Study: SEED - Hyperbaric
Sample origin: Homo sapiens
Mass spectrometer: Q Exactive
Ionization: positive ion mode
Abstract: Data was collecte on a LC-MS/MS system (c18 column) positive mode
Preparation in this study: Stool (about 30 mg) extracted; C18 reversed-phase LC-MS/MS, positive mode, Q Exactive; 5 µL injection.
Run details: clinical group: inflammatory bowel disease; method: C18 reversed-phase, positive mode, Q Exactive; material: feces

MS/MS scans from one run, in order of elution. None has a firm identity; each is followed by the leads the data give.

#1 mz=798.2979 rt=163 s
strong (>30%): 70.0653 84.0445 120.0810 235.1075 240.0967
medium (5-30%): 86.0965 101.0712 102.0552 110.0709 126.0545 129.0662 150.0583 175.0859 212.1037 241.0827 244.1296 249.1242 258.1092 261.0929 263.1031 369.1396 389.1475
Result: By mass alone: 129.0662 C5H9N2O2+, 120.0810 C8H10N+, 110.0709 C5H8N3+, 102.0552 C4H8NO2+, 101.0712 C4H9N2O+, 86.0965 C5H12N+, 84.0445 C4H6NO+, 70.0653 C4H8N+. Possible markers: 120.0810 (phenylalanine immonium), 84.0445 (glutamate or glutamine fragment), 70.0653 (proline immonium). No confident formula. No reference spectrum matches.

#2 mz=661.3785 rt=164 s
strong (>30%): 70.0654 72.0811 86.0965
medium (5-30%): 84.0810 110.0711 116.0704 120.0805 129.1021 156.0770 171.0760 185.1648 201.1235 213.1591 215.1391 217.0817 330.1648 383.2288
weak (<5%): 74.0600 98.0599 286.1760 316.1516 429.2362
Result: By mass alone: 171.0760 C7H11N2O3+, 156.0770 C6H10N3O2+, 129.1021 C6H13N2O+, 120.0805 C8H10N+, 116.0704 C5H10NO2+, 110.0711 C5H8N3+, 86.0965 C5H12N+, 84.0810 C5H10N+, 72.0811 C4H10N+, 70.0654 C4H8N+. Possible markers: 86.0965 (leucine or isoleucine immonium), 70.0654 (proline immonium). No confident formula. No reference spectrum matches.

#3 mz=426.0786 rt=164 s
strong (>30%): 165.0659 [C8H9N2O2+] 182.0634 [C9H12NOS+] 346.1222 [C17H20N3O3S+ loss of SO3]
medium (5-30%): 70.0654 [C4H8N+] 86.0965 [C5H12N+] 104.0528 [C4H10NS+] 120.0807 [C8H10N+] 136.0756 [C8H10NO+] 150.0913 [C9H12NO+] 151.0992 [C9H13NO+•] 168.1019 [C9H14NO2+] 313.1413 [C17H19N3O3+•] 347.1250 426.0790 [C17H20N3O6S2+ (precursor)]
weak (<5%): 72.0810 [C4H10N+] 183.0666
Result: C17H20N3O6S2+; most likely C17H19N3O6S2 as [M+H]+. No structure assigned. Confidence 0.73.

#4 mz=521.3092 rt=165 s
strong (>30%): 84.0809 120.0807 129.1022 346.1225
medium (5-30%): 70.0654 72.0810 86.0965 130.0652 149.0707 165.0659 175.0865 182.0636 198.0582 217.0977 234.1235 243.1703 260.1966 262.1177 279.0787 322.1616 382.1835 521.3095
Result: By mass alone: 130.0652 C9H8N+, 129.1022 C6H13N2O+, 120.0807 C8H10N+, 86.0965 C5H12N+, 84.0809 C5H10N+, 72.0810 C4H10N+, 70.0654 C4H8N+. Possible markers: 120.0807 (phenylalanine immonium), 86.0965 (leucine or isoleucine immonium), 84.0809 (lysine or pipecolate immonium). No confident formula. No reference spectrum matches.

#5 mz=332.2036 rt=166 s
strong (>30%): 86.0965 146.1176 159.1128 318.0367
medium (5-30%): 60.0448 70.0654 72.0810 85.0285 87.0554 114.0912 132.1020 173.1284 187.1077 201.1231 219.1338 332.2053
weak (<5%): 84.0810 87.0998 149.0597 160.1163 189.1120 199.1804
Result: By mass alone: 146.1176 C7H16NO2+, 132.1020 C6H14NO2+, 114.0912 C6H12NO+, 87.0554 C3H7N2O+, 86.0965 C5H12N+, 85.0285 C4H5O2+, 72.0810 C4H10N+, 70.0654 C4H8N+, 60.0448 C2H6NO+. Possible markers: 86.0965 (leucine or isoleucine immonium). No confident formula. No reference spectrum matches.

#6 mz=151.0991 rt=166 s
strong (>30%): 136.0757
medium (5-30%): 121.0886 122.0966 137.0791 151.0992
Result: Losses from the precursor: CH2O to 121.0886. By mass alone: 136.0757 C8H10NO+, 122.0966 C8H12N+. Possible markers: 136.0757 (tyrosine immonium). No confident formula. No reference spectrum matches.

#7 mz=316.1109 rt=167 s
strong (>30%): 135.0552 [C7H7N2O+ loss of C9H11NOS] 168.1019 [C9H14NO2+ loss of C7H4N2S] 182.0634 [C9H12NOS+ loss of C7H6N2O] 316.1111 [C16H18N3O2S+ (precursor)]
medium (5-30%): 120.0807 [C8H10N+ loss of C8H8N2O2S] 136.0756 [C8H10NO+ loss of C8H8N2OS] 150.0913 [C9H12NO+ loss of C7H6N2OS] 151.0992 [C9H13NO+•] 283.1308 [C16H17N3O2+•]
weak (<5%): 183.0664
Result: [M+H]+ of C16H17N3O2S, probably 5-O-Desmethyl Omeprazole Sulfide, COc1c(C)cnc(CSc2nc3ccc(O)cc3[nH]2)c1C. Confidence 0.77.
Structure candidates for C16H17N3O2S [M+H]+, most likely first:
- 5-O-Desmethyl Omeprazole Sulfide, COc1c(C)cnc(CSc2nc3ccc(O)cc3[nH]2)c1C, p=77%
- none of these, p=23%

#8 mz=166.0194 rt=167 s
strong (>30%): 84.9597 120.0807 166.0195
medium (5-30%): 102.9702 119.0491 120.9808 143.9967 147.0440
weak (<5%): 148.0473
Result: Reads as inorganic or metal-containing ion. Confidence 0.80.
